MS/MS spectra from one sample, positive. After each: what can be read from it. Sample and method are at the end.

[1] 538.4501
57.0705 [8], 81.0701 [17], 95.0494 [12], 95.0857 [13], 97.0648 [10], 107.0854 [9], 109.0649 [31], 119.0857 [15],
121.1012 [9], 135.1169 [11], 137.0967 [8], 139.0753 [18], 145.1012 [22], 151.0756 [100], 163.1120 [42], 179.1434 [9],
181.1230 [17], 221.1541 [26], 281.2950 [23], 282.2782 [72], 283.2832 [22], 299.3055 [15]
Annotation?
Tentative composition C32H60NO5+. This scan alone may not settle the call. Estimated probability 0.68. RT = 6.1 min.
Assigned peaks: 282.2782: C18H36NO+; 221.1541: C14H21O2+; 181.1230: C11H17O2+; 179.1434: C12H19O+; 163.1120: C11H15O+; 151.0756: C9H11O2+; 145.1012: C11H13+; 139.0753: C8H11O2+; 137.0967: C9H13O+; 135.1169: C10H15+; 119.0857: C9H11+; 109.0649: C7H9O+; 107.0854: C8H11+; 97.0648: C6H9O+; 95.0857: C7H11+; 95.0494: C6H7O+; 81.0701: C6H9+; 57.0705: C4H9+

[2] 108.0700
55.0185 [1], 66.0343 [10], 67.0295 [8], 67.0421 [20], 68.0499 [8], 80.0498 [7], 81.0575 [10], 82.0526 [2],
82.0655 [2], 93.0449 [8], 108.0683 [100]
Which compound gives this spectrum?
Small ions: 93.0449 C5H5N2+, 80.0498 C5H6N+, 68.0499 C4H6N+, 67.0295 C3H3N2+, 66.0343 C4H4N+. No formula scored well. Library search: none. RT = 6.1 min

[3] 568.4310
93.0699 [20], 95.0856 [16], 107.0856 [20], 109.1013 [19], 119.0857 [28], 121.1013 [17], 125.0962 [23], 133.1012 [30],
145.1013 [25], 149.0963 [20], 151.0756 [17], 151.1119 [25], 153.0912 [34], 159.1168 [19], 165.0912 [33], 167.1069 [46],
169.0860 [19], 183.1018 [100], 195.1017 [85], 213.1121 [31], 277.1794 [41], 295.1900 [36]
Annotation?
Small ions: 159.1168 C12H15+, 149.0963 C10H13O+, 145.1013 C11H13+, 125.0962 C8H13O+, 119.0857 C9H11+, 109.1013 C8H13+, 107.0856 C8H11+, 95.0856 C7H11+, 93.0699 C7H9+. Candidate ion formulas, none certain: C31H58N3O6+ (100% of fragment height). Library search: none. RT = 6.2 min

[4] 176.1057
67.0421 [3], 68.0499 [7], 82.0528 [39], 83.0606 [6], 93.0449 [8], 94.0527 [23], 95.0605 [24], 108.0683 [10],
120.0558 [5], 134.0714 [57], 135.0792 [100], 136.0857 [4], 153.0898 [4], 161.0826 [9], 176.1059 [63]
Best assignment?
Small ions: 134.0714 C7H8N3+, 68.0499 C4H6N+. No formula scored well. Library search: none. RT = 6.2 min

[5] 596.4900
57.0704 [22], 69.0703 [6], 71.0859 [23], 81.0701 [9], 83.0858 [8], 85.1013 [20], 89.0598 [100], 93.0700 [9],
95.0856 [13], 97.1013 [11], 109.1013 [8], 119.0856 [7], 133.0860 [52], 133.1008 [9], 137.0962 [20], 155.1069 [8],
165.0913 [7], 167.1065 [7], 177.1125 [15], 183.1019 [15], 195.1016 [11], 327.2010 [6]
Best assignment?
Small ions: 155.1069 C9H15O2+, 119.0856 C9H11+, 109.1013 C8H13+, 97.1013 C7H13+, 95.0856 C7H11+, 93.0700 C7H9+, 89.0598 C4H9O2+, 85.1013 C6H13+, 83.0858 C6H11+, 81.0701 C6H9+, 71.0859 C5H11+, 69.0703 C5H9+, 57.0704 C4H9+. Often a marker: 89.0598 (polyethylene glycol unit); isomers are possible. No formula scored well. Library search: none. RT = 6.2 min

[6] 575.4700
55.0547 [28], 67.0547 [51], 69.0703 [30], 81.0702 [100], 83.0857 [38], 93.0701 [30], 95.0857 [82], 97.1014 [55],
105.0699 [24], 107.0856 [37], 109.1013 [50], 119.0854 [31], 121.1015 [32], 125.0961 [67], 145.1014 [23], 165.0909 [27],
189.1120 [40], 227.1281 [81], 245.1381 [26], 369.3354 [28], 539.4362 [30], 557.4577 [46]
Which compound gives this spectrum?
C36H63O5+; most likely C36H62O5 as [M+H]+. No structure assigned. Estimated probability 0.80. RT = 6.2 min.
Assigned peaks: 557.4577: C36H61O4+ (H2O lost); 369.3354: C23H45O3+; 245.1381: C12H21O5+; 227.1281: C12H19O4+; 189.1120: C9H17O4+; 165.0909: C10H13O2+; 145.1014: C11H13+; 125.0961: C8H13O+; 119.0854: C9H11+; 109.1013: C8H13+; 107.0856: C8H11+; 105.0699: C8H9+; 97.1014: C7H13+; 95.0857: C7H11+; 93.0701: C7H9+; 83.0857: C6H11+; 81.0702: C6H9+; 69.0703: C5H9+; 67.0547: C5H7+; 55.0547: C4H7+

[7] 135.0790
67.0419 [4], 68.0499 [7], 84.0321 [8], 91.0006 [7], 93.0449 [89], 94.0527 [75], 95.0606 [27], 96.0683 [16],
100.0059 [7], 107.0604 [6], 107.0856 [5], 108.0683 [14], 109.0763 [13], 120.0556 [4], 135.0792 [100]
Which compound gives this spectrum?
Mass differences fit HCN to 108.0683. Small ions: 107.0856 C8H11+, 107.0604 C6H7N2+, 95.0606 C5H7N2+, 93.0449 C5H5N2+, 68.0499 C4H6N+. No formula scored well. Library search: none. RT = 6.2 min

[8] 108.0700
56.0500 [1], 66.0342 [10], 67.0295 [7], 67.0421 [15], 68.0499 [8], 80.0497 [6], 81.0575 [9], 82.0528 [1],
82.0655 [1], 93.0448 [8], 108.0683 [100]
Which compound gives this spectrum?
Small ions: 93.0448 C5H5N2+, 80.0497 C5H6N+, 68.0499 C4H6N+, 67.0295 C3H3N2+, 66.0342 C4H4N+. No formula scored well. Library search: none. RT = 6.3 min

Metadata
Sample origin: Homo sapiens
Instrument: Q Exactive
Preparation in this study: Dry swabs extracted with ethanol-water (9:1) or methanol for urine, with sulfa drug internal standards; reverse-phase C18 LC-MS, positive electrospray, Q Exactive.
This injection: method: C18 positive ESI, Q Exactive; extract: ethanol-water (9:1); clinical group: healthy; material: feces
Data set: Amerindians UrbanizationGradient
